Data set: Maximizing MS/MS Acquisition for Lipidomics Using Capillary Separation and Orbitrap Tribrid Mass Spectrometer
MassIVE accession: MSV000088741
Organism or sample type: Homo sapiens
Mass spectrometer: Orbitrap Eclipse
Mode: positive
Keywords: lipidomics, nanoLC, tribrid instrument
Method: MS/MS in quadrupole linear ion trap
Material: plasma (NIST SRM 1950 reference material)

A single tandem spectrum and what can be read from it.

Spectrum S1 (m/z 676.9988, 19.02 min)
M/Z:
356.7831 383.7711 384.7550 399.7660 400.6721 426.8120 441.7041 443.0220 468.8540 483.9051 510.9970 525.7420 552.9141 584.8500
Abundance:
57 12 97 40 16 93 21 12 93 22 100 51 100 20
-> Reads as inorganic or metal-containing ion. (p = 0.65)
